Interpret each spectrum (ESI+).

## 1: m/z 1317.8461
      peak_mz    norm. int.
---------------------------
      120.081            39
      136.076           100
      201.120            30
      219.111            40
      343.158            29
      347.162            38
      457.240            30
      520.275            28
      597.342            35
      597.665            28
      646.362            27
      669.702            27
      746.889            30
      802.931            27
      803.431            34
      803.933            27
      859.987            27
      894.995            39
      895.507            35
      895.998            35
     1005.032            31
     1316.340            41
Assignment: Low-mass fragments fit 120.081 C8H10N+. Retention time: 6.5 min.

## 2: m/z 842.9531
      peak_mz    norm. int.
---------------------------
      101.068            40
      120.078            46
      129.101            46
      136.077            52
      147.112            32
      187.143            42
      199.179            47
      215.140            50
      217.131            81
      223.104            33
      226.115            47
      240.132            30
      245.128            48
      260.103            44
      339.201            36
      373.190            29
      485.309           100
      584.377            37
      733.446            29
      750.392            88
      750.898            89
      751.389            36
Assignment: Low-mass fragments fit 147.112 C6H15N2O2+. Retention time: 5.4 min.

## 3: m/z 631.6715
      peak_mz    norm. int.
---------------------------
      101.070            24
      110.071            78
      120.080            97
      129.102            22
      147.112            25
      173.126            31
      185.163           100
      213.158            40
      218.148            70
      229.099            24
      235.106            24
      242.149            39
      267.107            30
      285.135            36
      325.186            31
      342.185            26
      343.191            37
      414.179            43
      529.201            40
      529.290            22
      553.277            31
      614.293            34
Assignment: Low-mass fragments fit 120.080 C8H10N+, 101.070 C4H9N2O+. Retention time: 5.9 min.

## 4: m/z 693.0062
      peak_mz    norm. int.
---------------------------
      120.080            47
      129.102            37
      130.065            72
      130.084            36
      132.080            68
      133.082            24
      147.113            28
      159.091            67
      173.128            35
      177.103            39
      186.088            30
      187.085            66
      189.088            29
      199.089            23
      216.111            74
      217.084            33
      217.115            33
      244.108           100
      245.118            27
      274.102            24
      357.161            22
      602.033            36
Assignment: Low-mass fragments fit 130.065 C9H8N+, 120.080 C8H10N+. Retention time: 5.4 min.

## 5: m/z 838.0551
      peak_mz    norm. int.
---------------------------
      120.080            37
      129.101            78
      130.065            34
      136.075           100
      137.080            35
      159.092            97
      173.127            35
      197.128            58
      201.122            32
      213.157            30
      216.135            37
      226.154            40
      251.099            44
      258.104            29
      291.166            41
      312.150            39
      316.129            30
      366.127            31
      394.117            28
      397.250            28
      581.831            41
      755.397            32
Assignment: Low-mass fragments fit 130.065 C9H8N+. Retention time: 5.5 min.

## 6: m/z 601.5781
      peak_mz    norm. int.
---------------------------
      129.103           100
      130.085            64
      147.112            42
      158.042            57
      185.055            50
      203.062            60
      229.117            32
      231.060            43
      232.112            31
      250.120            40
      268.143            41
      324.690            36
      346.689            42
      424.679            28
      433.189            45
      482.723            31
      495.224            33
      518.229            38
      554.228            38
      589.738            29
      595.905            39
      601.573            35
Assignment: Low-mass fragments fit 147.112 C6H15N2O2+. Retention time: 5.1 min.

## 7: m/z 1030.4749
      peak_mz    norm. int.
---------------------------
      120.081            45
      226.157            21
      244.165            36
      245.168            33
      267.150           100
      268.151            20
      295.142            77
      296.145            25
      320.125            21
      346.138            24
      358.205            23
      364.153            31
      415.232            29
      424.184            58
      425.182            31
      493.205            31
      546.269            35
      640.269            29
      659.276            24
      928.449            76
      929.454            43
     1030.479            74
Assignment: Low-mass fragments fit 120.081 C8H10N+. Retention time: 5.0 min.

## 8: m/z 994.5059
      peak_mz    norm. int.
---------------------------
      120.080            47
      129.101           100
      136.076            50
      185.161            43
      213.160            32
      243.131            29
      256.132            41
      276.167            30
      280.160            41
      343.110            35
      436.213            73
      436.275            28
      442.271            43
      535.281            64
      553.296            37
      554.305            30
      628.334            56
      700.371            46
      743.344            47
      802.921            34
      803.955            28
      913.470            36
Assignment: Low-mass fragments fit 120.080 C8H10N+. Retention time: 6.4 min.

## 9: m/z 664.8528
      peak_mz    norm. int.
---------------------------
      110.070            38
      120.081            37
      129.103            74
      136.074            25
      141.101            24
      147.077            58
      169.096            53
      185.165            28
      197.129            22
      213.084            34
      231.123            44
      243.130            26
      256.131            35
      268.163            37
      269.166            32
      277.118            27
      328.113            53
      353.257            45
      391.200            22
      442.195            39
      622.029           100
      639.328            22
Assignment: Low-mass fragments fit 120.081 C8H10N+. Retention time: 5.7 min.

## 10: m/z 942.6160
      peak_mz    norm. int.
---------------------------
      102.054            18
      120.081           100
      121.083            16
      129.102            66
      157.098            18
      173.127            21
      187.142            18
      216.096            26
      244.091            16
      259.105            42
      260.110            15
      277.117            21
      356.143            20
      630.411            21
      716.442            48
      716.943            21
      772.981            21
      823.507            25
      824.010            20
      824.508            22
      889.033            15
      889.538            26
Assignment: Low-mass fragments fit 120.081 C8H10N+, 102.054 C4H8NO2+. Retention time: 6.6 min.

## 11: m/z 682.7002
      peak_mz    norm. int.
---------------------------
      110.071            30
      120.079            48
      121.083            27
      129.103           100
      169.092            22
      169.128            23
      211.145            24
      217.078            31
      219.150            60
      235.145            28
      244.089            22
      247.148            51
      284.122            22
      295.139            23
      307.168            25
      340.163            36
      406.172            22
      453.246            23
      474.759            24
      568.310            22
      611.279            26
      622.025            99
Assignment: Unknown. Retention time: 5.0 min.

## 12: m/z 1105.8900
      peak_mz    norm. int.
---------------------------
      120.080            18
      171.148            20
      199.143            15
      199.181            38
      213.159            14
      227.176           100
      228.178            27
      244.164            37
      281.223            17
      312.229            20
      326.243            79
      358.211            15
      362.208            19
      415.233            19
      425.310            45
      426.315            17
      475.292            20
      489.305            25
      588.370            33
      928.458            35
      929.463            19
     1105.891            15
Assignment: Low-mass fragments fit 120.080 C8H10N+. Retention time: 6.2 min.

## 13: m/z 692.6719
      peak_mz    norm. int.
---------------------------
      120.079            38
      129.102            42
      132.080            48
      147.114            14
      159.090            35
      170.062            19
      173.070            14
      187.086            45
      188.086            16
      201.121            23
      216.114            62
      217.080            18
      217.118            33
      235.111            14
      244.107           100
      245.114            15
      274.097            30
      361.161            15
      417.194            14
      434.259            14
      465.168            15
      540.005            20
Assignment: Low-mass fragments fit 132.080 C9H10N+. Retention time: 5.4 min.

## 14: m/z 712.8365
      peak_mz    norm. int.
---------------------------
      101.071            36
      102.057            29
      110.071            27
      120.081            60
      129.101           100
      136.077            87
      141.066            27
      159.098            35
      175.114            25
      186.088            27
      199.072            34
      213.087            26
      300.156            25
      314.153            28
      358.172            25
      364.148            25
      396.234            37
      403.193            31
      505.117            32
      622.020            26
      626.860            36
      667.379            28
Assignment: Low-mass fragments fit 120.081 C8H10N+, 101.071 C4H9N2O+. Retention time: 5.2 min.

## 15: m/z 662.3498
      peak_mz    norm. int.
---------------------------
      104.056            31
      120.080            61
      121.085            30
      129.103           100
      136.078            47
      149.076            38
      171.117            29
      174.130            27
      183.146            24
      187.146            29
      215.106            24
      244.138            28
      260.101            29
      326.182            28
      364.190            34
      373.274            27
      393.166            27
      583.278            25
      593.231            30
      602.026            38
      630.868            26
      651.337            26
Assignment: Low-mass fragments fit 171.117 C13H15+. Retention time: 5.5 min.

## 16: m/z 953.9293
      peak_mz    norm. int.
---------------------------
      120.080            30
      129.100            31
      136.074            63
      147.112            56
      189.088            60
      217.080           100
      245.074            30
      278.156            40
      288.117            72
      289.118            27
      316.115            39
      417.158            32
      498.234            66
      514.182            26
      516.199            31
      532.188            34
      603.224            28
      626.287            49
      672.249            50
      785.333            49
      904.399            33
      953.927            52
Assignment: Low-mass fragments fit 147.112 C6H15N2O2+, 120.080 C8H10N+. Retention time: 5.6 min.

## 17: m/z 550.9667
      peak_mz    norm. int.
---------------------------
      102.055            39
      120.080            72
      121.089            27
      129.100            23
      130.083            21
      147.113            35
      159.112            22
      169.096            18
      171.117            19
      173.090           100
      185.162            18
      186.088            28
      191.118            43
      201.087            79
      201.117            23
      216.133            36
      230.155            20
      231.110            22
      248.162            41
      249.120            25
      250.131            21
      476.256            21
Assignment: Low-mass fragments fit 171.117 C13H15+, 102.055 C4H8NO2+. Retention time: 5.3 min.

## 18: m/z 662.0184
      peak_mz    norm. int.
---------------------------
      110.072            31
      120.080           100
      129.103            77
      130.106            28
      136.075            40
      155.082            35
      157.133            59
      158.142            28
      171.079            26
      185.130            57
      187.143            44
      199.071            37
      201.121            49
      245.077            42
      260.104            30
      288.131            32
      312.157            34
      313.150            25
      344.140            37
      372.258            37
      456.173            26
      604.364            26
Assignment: Low-mass fragments fit 120.080 C8H10N+. Retention time: 5.5 min.

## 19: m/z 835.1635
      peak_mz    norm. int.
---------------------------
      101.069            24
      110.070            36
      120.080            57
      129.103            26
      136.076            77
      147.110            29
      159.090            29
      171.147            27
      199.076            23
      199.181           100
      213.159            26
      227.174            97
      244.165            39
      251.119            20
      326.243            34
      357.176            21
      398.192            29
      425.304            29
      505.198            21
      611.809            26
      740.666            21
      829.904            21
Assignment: Low-mass fragments fit 136.076 C8H10NO+. Retention time: 6.3 min.

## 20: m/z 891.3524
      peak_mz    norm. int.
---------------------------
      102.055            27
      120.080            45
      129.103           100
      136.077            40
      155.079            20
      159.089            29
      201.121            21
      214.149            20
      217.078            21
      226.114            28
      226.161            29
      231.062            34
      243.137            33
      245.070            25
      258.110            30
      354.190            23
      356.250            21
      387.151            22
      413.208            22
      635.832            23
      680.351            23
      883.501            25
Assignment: Low-mass fragments fit 136.077 C8H10NO+, 102.055 C4H8NO2+. Retention time: 6.6 min.

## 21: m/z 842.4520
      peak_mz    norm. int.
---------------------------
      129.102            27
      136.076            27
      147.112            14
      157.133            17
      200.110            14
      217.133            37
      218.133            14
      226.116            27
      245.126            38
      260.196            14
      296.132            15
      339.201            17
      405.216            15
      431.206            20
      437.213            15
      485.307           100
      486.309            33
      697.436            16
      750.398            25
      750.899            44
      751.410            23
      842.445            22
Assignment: Low-mass fragments fit 147.112 C6H15N2O2+. Retention time: 5.4 min.

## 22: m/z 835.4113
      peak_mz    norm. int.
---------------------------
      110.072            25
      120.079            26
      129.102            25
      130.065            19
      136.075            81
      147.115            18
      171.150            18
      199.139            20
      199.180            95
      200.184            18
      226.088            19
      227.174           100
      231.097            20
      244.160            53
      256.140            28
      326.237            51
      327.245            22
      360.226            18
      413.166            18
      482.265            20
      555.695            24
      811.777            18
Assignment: Low-mass fragments fit 171.150 C9H19N2O+, 130.065 C9H8N+. Retention time: 6.3 min.

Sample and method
Organism: Homo sapiens
MS platform: maXis
Material: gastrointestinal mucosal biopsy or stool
Method: aqueous extract, maXis
Data set: Human dataset
